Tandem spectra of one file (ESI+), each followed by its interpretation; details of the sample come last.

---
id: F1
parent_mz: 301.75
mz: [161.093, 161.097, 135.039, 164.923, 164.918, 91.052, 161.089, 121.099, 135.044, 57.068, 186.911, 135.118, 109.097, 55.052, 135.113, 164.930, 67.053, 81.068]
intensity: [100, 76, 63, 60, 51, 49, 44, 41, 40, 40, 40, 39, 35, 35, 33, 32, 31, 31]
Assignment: No annotation. RT 1263 s.

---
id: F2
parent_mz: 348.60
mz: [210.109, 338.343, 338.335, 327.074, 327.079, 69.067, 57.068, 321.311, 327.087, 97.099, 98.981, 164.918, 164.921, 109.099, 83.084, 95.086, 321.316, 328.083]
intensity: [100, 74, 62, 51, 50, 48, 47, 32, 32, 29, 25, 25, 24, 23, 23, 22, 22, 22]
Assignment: Low-mass fragments fit 95.086 C7H11+. RT 1262 s.

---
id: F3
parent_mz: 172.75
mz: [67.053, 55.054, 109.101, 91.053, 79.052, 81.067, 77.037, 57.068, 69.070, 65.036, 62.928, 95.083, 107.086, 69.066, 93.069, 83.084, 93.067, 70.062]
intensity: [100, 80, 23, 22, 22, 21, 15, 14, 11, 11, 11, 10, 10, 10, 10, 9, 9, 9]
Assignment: Not annotated. RT 1263 s.

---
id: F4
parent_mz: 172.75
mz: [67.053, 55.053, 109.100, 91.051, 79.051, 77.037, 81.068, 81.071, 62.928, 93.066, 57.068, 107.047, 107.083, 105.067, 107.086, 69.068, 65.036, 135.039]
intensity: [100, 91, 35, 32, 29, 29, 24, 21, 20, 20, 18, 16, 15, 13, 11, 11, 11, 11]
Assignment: Unassigned. RT 1261 s.

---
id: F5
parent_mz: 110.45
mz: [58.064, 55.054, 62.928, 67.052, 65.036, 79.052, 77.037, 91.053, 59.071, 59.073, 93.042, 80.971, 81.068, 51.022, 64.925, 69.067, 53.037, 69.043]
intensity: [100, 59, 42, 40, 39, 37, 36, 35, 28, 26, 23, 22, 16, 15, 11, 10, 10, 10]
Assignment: No confident match or formula. RT 1262 s.

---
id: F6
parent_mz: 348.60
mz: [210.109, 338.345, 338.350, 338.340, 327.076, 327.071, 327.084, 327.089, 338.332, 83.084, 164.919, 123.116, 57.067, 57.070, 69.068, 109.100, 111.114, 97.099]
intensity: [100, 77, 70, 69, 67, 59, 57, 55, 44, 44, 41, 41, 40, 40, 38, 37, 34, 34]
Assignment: Low-mass fragments fit 57.070 C4H9+. RT 1261 s.

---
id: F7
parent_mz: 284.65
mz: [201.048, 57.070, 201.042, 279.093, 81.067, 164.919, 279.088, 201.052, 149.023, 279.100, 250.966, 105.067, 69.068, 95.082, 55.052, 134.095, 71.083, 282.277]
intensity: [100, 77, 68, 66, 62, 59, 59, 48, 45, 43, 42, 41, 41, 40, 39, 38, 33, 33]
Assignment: Low-mass fragments fit 57.070 C4H9+. RT 1261 s.

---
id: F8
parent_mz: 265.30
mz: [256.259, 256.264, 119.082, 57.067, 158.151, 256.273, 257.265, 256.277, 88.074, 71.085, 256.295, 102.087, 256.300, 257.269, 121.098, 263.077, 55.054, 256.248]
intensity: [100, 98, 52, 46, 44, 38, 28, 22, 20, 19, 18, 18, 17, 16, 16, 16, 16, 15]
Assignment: No annotation. RT 1261 s.

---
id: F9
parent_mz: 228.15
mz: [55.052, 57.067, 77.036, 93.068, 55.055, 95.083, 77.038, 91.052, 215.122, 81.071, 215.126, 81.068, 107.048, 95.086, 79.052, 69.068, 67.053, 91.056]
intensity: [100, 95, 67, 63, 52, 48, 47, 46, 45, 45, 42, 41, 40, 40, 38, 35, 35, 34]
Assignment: Low-mass fragments fit 95.086 C7H11+, 77.038 C6H5+, 55.055 C4H7+. RT 1263 s.

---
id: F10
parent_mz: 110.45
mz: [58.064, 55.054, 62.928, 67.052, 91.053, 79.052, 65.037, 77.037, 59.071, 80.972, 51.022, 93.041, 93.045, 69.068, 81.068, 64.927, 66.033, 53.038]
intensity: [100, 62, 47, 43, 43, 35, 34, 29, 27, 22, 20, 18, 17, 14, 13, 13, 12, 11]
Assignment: Unknown. RT 1260 s.

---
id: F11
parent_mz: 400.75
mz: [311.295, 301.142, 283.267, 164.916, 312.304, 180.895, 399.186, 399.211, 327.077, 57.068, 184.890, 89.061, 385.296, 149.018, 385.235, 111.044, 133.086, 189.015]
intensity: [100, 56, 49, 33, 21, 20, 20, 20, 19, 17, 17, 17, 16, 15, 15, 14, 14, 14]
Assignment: Low-mass fragments fit 133.086 C6H13O3+, 111.044 C6H7O2+. RT 1262 s.

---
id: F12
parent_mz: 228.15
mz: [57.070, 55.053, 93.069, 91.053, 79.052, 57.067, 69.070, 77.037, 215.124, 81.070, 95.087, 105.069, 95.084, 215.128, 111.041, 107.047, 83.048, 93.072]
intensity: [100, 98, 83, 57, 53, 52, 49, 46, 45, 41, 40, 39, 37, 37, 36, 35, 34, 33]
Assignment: Low-mass fragments fit 81.070 C6H9+, 69.070 C5H9+, 57.070 C4H9+. RT 1261 s.

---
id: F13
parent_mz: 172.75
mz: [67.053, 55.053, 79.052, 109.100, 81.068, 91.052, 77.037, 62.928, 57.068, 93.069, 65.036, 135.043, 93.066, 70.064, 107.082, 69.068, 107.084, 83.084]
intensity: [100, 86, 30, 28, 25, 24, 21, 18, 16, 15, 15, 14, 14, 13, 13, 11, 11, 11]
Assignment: Unknown. RT 1263 s.

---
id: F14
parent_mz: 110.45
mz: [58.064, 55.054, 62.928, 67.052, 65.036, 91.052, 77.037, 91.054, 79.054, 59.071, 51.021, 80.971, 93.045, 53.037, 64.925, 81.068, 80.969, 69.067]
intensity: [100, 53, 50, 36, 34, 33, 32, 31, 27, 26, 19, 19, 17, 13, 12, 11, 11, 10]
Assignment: Unknown. RT 1263 s.

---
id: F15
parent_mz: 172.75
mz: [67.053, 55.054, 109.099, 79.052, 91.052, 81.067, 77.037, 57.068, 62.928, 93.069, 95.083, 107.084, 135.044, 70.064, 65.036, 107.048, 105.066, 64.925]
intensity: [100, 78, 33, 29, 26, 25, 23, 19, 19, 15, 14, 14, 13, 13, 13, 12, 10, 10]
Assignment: Unknown. RT 1262 s.

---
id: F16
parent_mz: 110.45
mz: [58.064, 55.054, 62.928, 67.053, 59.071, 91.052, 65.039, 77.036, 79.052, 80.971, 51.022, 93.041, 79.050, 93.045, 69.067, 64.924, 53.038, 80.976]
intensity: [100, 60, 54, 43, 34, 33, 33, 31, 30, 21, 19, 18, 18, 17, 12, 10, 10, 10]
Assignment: Not annotated. RT 1263 s.

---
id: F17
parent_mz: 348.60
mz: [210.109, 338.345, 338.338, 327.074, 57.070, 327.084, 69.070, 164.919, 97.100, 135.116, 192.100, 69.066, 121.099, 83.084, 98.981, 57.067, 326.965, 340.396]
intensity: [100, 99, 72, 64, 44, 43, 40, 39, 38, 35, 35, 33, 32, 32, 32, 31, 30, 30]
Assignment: Low-mass fragments fit 69.070 C5H9+, 57.070 C4H9+. RT 1263 s.

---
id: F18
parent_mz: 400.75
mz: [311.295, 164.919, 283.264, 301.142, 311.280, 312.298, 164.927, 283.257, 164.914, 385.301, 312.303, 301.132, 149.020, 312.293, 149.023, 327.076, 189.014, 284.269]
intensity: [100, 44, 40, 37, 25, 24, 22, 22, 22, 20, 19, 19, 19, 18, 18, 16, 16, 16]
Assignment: Low-mass fragments fit 149.023 C8H5O3+. Possible markers: 149.023 (phthalate). RT 1261 s.

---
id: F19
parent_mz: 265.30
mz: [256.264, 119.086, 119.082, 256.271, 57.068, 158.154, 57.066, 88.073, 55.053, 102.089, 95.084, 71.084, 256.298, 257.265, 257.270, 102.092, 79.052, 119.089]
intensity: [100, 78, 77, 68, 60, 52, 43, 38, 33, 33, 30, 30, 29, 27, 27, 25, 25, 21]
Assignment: Unassigned. RT 1263 s.

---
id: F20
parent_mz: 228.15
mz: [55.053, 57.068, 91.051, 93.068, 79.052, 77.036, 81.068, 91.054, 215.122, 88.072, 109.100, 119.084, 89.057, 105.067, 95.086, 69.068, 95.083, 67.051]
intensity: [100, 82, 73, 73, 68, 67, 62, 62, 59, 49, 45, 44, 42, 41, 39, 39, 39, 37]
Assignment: Low-mass fragments fit 95.086 C7H11+, 91.054 C7H7+. Possible markers: 91.054 (benzyl or tropylium). RT 1261 s.

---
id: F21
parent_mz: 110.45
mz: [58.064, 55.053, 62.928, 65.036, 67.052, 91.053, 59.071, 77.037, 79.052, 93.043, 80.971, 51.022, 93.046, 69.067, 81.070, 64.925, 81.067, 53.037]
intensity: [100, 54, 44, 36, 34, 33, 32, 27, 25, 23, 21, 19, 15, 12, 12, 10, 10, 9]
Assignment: Not annotated. RT 1264 s.

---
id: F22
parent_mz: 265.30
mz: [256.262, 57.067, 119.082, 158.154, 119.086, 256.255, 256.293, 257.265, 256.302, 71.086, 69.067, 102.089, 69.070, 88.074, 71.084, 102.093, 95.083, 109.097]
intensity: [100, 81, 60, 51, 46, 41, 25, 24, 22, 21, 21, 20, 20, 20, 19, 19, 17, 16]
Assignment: No annotation. RT 1262 s.

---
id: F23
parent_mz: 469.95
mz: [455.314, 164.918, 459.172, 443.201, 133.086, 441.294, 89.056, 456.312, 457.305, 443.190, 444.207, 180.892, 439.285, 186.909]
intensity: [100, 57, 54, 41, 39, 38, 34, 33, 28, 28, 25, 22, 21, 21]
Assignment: Low-mass fragments fit 133.086 C6H13O3+. Possible markers: 133.086 (polyethylene glycol unit). RT 1263 s.

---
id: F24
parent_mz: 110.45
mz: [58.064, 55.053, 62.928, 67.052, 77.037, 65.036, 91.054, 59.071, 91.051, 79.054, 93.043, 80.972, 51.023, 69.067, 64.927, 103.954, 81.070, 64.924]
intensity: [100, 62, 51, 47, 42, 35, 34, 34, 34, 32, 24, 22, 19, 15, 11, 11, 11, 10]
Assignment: No annotation. RT 1261 s.

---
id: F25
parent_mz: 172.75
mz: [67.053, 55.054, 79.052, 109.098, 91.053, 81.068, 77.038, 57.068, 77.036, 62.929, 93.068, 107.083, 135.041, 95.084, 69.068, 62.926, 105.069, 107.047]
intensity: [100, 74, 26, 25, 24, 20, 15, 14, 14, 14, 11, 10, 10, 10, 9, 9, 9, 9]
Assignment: No annotation. RT 1261 s.

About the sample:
Organism listed for the study: Water
Sample: method: pre-defined method, reversed-phase LC-HRMS; material: drinking water passive sampler extract
Accession: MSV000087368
